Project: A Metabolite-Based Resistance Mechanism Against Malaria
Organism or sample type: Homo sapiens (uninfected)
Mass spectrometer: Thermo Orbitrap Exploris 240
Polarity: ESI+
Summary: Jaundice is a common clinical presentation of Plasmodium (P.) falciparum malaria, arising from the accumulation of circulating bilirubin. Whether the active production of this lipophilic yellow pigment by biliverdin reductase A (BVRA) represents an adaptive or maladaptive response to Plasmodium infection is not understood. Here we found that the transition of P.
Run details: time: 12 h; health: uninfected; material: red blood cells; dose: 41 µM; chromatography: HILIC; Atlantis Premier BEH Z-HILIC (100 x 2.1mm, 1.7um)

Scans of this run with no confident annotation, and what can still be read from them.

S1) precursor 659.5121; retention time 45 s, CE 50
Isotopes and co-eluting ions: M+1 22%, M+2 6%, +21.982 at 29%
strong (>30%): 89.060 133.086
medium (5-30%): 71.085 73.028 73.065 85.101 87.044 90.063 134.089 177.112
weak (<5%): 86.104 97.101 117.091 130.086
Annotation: Ion C33H72NO11+, likely [M+NH4]+ of C33H68O11; structure open. Likely class: Organooxygen compounds. The selected precursor is its M+1 isotope peak.

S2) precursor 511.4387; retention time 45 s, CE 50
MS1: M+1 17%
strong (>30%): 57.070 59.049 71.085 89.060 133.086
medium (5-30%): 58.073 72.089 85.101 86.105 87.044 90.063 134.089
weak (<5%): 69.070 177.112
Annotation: Tentatively CCCCCCCCCCCCCCCOCCOCCOCCOCCOCCOCCO or a related isomer (C27H56O7, [M+NH4]+). Likely class: Organooxygen compounds. The selected precursor is its M+1 isotope peak.

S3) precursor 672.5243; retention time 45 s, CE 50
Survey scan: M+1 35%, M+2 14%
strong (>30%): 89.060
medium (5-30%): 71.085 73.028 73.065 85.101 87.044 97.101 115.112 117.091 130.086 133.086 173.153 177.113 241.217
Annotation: Tentatively CCCCCCCCCCCCCCOCCOCCOCCOCCOCCOCCOCCOCCOCCOCCO or a related isomer (C34H70O11, [M+NH4]+). Likely class: Organooxygen compounds.
Chance of each structure for C34H70O11 [M+NH4]+: CCCCCCCCCCCCCCOCCOCCOCCOCCOCCOCCOCCOCCOCCOCCO (0.57); other (0.43)
Annotated peaks: 241.217 C15H29O2+; 177.113 C8H17O4+; 173.153 C10H21O2+; 133.086 C6H13O3+; 117.091 C6H13O2+; 115.112 C7H15O+; 97.101 C7H13+; 89.060 C4H9O2+; 87.044 C4H7O2+; 85.101 C6H13+; 73.065 C4H9O+; 73.028 C3H5O2+; 71.085 C5H11+
